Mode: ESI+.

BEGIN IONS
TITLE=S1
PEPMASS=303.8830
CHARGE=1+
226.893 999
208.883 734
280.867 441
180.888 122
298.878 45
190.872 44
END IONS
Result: Reads as inorganic or metal-containing ion. RT = 159 s

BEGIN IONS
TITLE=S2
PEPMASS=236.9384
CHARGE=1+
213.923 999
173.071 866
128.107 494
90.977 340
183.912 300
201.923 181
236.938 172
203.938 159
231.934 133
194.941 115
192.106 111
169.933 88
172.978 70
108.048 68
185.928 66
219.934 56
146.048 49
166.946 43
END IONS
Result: Reads as inorganic or metal-containing ion. RT = 161 s

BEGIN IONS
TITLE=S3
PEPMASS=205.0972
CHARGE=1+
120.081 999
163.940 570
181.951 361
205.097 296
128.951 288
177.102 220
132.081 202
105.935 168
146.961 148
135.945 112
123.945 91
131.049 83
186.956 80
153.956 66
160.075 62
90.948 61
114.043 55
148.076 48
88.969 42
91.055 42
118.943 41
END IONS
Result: [M+H]+ of C11H12N2O2; a weak lead is O=C1CNC(=O)C(Cc2ccccc2)N1 or something close to it. RT = 163 s

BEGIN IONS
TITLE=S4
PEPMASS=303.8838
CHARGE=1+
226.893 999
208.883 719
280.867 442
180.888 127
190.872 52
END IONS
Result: Reads as inorganic or metal-containing ion. RT = 165 s

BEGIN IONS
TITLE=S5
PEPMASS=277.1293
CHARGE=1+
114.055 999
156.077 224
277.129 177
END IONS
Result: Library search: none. Ranked ion formulas (unconfirmed): C13H17N4O3+ (score 0.84, explains 93%). Top candidate: [M+H]+ of C13H16N4O3. Under C13H17N4O3+: fragment formulas: 156.077 C6H10N3O2+, 114.055 C5H8NO2+. RT = 166 s

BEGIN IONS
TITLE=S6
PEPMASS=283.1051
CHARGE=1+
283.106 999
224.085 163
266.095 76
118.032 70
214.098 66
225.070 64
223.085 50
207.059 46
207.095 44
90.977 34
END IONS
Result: Ion formula probably C14H16N2NaO3+. A better scan would help confirm this. RT = 166 s

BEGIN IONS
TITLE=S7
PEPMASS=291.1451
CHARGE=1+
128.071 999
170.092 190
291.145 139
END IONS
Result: Ion formula probably C14H19N4O3+. RT = 167 s.
Peak assignments: 291.145 = precursor | 170.092 = C7H12N3O2+ | 128.071 = C6H10NO2+

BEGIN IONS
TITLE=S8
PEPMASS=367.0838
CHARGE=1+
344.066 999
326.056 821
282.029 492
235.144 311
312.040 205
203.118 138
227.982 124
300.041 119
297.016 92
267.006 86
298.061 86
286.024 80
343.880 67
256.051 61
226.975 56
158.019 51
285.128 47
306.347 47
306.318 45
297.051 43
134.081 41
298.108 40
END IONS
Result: Likely iron adduct ion: FeC16H23O6+. A better scan would help confirm this. RT = 167 s

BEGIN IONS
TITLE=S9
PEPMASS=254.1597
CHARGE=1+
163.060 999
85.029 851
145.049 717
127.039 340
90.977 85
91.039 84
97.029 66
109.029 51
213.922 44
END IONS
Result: Ion C10H24NO6+, likely [M+NH4]+ of C10H20O6; structure open. Some main peaks are unassigned, so the spectrum may be mixed. RT = 169 s

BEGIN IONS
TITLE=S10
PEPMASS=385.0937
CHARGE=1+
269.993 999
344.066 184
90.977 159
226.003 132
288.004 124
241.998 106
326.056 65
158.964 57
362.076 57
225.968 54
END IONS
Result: Likely iron adduct ion: FeC16H25O7+. RT = 169 s

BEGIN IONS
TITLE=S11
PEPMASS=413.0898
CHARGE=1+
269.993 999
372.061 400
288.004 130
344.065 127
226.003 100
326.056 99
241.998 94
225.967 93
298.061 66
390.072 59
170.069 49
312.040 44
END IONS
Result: Likely iron adduct ion: FeC17H25O8+. RT = 170 s

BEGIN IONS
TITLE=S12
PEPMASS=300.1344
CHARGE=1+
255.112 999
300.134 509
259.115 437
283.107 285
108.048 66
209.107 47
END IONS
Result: Ion C16H18N3O3+, likely [M+H]+ of C16H17N3O3; structure open. RT = 170 s.
Peak assignments: 300.134 = precursor | 283.107 = C16H15N2O3+ | 255.112 = C15H15N2O2+ | 209.107 = C14H13N2+

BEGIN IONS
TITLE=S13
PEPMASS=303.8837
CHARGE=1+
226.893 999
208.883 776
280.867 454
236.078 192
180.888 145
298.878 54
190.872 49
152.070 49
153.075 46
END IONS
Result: Reads as inorganic or metal-containing ion. RT = 171 s

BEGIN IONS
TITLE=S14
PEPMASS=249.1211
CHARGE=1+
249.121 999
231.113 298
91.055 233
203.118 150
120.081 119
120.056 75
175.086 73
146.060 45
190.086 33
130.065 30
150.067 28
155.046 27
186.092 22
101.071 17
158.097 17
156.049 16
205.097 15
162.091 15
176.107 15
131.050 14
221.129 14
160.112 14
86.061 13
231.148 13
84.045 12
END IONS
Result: Ion C11H18N2NaO3+, likely [M+Na]+ of C11H18N2O3; structure open. Likely class: Carboxylic acids and derivatives. Another ion of the same compound would help confirm this. RT = 172 s.
Peak assignments: 249.121 = precursor | 190.086 = C11H12NO2+ | 176.107 = C11H14NO+ | 175.086 = C10H11N2O+ | 162.091 = C10H12NO+ | 160.112 = C11H14N+ | 158.097 = C11H12N+ | 155.046 = C6H7N2O3+ | 146.060 = C9H8NO+ | 131.050 = C9H7O+ | 130.065 = C9H8N+ | 120.081 = C8H10N+ | 101.071 = C4H9N2O+ | 91.055 = C7H7+ | 86.061 = C4H8NO+ | 84.045 = C4H6NO+

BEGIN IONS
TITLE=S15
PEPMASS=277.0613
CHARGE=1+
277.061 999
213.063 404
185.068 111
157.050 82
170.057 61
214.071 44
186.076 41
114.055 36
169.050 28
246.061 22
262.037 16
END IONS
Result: Ion formula probably C11H14N2NaO3S+. Another ion of the same compound would help confirm this. RT = 175 s.
Peak assignments: 277.061 = precursor | 214.071 = C10H11N2NaO2+• | 213.063 = C10H10N2NaO2+ | 186.076 = C9H11N2NaO+• | 185.068 = C9H10N2NaO+ | 170.057 = C9H9NNaO+ | 157.050 = C8H8NNaO+• | 114.055 = C5H8NO2+

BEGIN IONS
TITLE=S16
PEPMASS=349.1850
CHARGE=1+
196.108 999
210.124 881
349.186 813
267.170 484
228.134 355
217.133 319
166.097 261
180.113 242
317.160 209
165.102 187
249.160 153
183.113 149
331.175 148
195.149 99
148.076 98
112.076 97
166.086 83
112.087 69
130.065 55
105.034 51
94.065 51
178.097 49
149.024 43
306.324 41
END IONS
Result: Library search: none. Ranked ion formulas (unconfirmed): C15H26N4NaO4+ (score 0.08, explains 95%). Neutral losses: H2O to 331.175, CH4O to 317.160. By mass alone: 166.097 C8H12N3O+, 165.102 C9H13N2O+, 130.065 C9H8N+, 112.087 C5H10N3+, 112.076 C6H10NO+, 94.065 C6H8N+. RT = 178 s

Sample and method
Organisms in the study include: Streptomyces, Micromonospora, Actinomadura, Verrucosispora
Mass spectrometer: Q Exactive
Medium: medium A1
Extract: ethyl acetate
Method: Q Exactive, C18, positive mode
Time: 7 days
Strain: PTE-061
Material: bacterial culture crude extract
Title: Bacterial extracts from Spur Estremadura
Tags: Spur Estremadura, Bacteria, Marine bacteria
